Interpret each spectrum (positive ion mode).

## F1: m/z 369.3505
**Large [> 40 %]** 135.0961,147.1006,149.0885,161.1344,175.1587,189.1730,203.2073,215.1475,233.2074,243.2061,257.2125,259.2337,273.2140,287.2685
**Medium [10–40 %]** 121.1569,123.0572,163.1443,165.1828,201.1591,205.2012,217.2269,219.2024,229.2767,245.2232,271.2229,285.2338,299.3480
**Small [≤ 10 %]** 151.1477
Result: Low-mass fragments fit 163.1443 C7H19N2O2+, 151.1477 C11H19+. Formula: undetermined. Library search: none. Retention time: 29.6 min.

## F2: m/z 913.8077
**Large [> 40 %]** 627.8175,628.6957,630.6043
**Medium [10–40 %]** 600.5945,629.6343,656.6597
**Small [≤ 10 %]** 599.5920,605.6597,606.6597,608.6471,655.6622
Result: Tentative composition C57H108NaO6+. The selected precursor is its M+2 isotope peak. Retention time: 29.6 min.

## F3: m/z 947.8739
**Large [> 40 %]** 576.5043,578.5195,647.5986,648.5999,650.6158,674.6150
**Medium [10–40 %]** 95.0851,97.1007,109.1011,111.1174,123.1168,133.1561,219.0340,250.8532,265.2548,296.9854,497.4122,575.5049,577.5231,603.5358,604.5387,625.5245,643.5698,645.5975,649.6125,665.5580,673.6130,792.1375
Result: Low-mass fragments fit 123.1168 C9H15+, 111.1174 C8H15+, 109.1011 C8H13+, 97.1007 C7H13+, 95.0851 C7H11+. Formula: undetermined. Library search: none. Retention time: 29.6 min.

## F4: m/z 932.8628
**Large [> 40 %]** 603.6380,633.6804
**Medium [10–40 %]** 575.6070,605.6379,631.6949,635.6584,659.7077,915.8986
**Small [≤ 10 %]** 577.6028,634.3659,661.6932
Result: Tentative composition C59H114NO6+. Likely class: Glycerolipids. Confidence 0.85. Retention time: 29.6 min.
Fragment ions: 659.7077: C46H91O+

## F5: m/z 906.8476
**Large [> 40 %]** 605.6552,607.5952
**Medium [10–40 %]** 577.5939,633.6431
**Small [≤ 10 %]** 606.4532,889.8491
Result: Tentative composition C57H112NO6+. This scan alone may not settle the call. Retention time: 29.7 min.

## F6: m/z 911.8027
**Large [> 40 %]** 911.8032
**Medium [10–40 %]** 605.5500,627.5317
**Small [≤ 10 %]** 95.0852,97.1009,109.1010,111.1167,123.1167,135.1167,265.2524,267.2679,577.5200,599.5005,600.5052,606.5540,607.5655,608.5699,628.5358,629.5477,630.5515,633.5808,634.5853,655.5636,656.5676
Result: C57H108NaO6+; most likely C57H108O6 as [M+Na]+. No structure assigned. Confidence 0.87. Retention time: 29.7 min.
Fragment ions: 911.8032: C57H108NaO6+ precursor | 655.5636: C41H76NaO4+ | 627.5317: C39H72NaO4+ | 599.5005: C37H68NaO4+ | 577.5200: C37H69O4+ | 267.2679: C18H35O+ | 265.2524: C18H33O+ | 109.1010: C8H13+ | 97.1009: C7H13+ | 95.0852: C7H11+

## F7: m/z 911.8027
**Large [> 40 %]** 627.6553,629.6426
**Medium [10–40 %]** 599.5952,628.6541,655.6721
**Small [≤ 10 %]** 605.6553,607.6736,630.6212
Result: Ion formula C57H108NaO6+; adduct and structure open. This scan alone may not settle the call. Retention time: 29.7 min.

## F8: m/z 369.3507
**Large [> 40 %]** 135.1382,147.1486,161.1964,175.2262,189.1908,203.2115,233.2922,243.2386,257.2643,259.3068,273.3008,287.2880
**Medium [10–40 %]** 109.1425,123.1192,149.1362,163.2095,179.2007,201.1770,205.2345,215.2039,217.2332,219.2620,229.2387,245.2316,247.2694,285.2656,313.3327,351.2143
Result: Ion formula C27H45+; adduct and structure open. This scan alone may not settle the call. Some main peaks are unassigned, so the spectrum may be mixed. Retention time: 29.7 min.

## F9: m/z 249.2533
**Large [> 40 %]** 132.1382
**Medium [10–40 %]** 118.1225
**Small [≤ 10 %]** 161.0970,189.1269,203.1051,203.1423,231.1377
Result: Low-mass fragments fit 132.1382 C7H18NO+, 118.1225 C6H16NO+. Formula: undetermined. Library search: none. Retention time: 29.7 min.

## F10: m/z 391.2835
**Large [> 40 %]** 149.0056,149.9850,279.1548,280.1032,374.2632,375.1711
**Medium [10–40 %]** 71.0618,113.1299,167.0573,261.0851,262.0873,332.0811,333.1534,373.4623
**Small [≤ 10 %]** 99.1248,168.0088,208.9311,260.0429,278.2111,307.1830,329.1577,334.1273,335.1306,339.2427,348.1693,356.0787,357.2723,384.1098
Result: Tentative composition C24H39O4+. This scan alone may not settle the call. Some main peaks are unassigned, so the spectrum may be mixed. Retention time: 29.8 min.

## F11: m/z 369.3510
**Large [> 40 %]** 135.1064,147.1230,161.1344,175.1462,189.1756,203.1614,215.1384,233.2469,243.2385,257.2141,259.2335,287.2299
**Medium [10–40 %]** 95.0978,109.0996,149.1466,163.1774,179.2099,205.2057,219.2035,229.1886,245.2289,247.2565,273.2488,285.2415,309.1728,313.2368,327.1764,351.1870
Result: Tentative composition C27H45+. This scan alone may not settle the call. Some main peaks are unassigned, so the spectrum may be mixed. Retention time: 29.9 min.

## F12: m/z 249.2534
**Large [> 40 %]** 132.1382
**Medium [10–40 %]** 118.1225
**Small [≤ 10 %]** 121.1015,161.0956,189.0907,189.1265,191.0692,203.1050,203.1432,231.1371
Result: Low-mass fragments fit 132.1382 C7H18NO+, 118.1225 C6H16NO+. Formula: undetermined. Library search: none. Retention time: 29.9 min.

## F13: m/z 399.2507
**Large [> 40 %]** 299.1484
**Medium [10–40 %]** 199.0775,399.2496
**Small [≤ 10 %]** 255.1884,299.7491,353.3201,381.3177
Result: Ion formula C18H40O7P+; adduct and structure open. This scan alone may not settle the call. Some main peaks are unassigned, so the spectrum may be mixed. Retention time: 30.0 min.

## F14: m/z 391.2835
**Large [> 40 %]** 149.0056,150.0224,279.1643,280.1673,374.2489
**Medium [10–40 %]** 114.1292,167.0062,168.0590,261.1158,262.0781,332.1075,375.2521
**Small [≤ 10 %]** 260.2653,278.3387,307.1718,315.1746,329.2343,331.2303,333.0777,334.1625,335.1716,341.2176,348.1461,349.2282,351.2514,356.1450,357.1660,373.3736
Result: C24H39O4+; most likely C24H38O4 as [M+H]+. No structure assigned. Some main peaks are unassigned, so the spectrum may be mixed. Retention time: 30.0 min.

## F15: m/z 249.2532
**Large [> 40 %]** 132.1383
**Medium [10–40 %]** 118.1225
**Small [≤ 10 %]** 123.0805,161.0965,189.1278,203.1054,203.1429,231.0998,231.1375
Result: Low-mass fragments fit 132.1383 C7H18NO+, 118.1225 C6H16NO+. Formula: undetermined. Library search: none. Retention time: 30.1 min.

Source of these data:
Mass spectrometer: LTQ Velos ETD
Study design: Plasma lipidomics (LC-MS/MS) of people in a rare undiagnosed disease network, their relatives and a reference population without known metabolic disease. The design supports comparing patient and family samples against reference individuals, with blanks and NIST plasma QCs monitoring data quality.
Method: LC-MS/MS lipidomics positive mode
Run type: pooled QC
Study: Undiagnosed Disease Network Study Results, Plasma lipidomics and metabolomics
